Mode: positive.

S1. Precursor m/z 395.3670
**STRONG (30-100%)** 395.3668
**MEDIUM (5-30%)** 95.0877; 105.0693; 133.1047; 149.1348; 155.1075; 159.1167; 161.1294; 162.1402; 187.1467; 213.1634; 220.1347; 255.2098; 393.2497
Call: Ion formula probably C29H47+. This scan alone may not settle the call. Some main peaks are unassigned, so the spectrum may be mixed. Observed at 425 s.

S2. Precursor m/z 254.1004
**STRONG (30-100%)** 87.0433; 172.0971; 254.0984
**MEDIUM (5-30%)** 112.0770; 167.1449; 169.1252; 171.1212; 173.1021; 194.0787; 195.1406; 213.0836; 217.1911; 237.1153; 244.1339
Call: Ion formula probably C10H17NNaO5+. Observed at 425 s.

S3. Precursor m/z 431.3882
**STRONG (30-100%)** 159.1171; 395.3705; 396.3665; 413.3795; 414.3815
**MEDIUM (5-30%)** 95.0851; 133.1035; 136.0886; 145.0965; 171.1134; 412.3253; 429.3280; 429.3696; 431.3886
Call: The ion is C29H51O2+. Observed at 426 s.

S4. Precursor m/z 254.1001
**STRONG (30-100%)** 172.0950 [C6H15NNaO3+ (C4H2O2 lost)]; 254.1000 [precursor]
**MEDIUM (5-30%)** 83.0882; 87.0456; 109.1043; 117.0741; 139.0774; 154.9714; 173.0993; 194.0823 [C10H12NO3+ (H5NaO2 lost)]; 195.1517; 197.1732; 212.9676; 235.2151
Call: Tentatively 2-[acetyl(2-acetyloxyethyl)amino]ethyl acetate, CC(=O)OCCN(CCOC(C)=O)C(C)=O (C10H17NO5, [M+Na]+). This scan alone may not settle the call. Observed at 428 s.
Possible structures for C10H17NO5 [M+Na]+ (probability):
2-[acetyl(2-acetyloxyethyl)amino]ethyl acetate, CC(=O)OCCN(CCOC(C)=O)C(C)=O 58%
none of these 42%

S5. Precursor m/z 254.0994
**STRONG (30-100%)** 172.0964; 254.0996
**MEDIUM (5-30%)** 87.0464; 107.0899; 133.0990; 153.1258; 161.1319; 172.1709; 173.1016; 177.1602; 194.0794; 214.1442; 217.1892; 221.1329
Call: Ion formula probably C10H17NNaO5+. This scan alone may not settle the call. Observed at 429 s.

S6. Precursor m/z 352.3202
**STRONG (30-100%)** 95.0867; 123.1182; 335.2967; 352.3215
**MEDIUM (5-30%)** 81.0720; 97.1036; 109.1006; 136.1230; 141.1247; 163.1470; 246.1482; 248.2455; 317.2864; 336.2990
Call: Ion formula probably C22H42NO2+. This scan alone may not settle the call. Observed at 434 s.

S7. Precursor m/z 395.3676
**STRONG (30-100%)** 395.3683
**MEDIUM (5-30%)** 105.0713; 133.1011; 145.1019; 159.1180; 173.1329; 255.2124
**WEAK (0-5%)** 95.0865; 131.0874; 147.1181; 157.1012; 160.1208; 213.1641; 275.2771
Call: Ion formula probably C29H47+. Observed at 434 s.

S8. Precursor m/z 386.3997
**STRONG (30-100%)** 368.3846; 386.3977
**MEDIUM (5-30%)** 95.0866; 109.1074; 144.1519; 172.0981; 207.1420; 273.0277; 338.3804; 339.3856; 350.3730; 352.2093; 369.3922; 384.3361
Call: Ion formula probably C24H52NO2+. Observed at 435 s.

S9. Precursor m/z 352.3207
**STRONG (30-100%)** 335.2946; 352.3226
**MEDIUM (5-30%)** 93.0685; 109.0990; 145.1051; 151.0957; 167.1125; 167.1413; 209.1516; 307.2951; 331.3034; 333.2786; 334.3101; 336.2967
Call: Ion formula probably C22H42NO2+. Observed at 436 s.

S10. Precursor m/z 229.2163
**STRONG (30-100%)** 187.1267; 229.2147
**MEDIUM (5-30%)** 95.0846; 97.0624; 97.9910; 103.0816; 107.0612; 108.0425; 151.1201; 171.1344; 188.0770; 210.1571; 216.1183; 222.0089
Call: The ion is C14H29O2+. This scan alone may not settle the call. Some main peaks are unassigned, so the spectrum may be mixed. Observed at 437 s.

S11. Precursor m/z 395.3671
**STRONG (30-100%)** 395.3671 [precursor]
**MEDIUM (5-30%)** 81.0709 [C6H9+]; 133.1012 [C10H13+]; 145.1015 [C11H13+]; 159.1176 [C12H15+]; 161.1340
**WEAK (0-5%)** 95.0867; 147.1180; 173.1330 [C13H17+]; 213.1625 [C16H21+ (C13H26 lost)]; 227.1789 [C17H23+ (C12H24 lost)]; 241.1982; 275.2722 [C20H35+ (C9H12 lost)]; 377.3210
Call: Ion formula probably C29H47+. Class: Steroids and steroid derivatives. Observed at 437 s.
Possible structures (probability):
Ikshusterol, CCC(CCC(C)C1CCC2C3C(O)C=C4CC(O)CCC4(C)C3CCC12C)C(C)C as [M+H-2H2O]+ 19%
Stigmast-4-ene-3,6-diol, CCC(CCC(C)C1CCC2C3CC(O)C4=CC(O)CCC4(C)C3CCC12C)C(C)C as [M+H-2H2O]+ 4%
CCC(CCC(C)C1CCC2C3C=CC4=CC=CCC4(C)C3CCC12C)C(C)C as [M+H]+ 4%
none of these 73%

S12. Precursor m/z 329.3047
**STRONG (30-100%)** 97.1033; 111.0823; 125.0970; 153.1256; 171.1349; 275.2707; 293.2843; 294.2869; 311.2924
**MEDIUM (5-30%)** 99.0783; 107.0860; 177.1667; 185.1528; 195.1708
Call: The ion is C20H41O3+. Some main peaks are unassigned, so the spectrum may be mixed. Observed at 437 s.

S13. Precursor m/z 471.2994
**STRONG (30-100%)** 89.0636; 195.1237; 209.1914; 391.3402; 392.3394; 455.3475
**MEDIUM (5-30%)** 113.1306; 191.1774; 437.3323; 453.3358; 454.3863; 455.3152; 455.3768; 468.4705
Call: The ion is C22H47O8S+. This scan alone may not settle the call. Observed at 438 s.

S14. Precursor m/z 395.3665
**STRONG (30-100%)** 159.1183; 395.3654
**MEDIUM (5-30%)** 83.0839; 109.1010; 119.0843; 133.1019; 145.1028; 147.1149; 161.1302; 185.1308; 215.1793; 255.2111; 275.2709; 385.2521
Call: Ion formula probably C29H47+. This scan alone may not settle the call. Observed at 439 s.

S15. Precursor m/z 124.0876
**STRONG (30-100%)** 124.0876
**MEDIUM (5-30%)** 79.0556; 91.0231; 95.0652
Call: Ion formula probably C6H10N3+. This scan alone may not settle the call. Observed at 439 s.

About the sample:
Organism or sample type: Homo sapiens
Mass spectrometer: maXis
Preparation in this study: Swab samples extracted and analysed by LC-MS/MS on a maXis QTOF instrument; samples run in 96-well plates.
Sample metadata: material: skin of right hand
Study: Amazon skin and environmental samples
MassIVE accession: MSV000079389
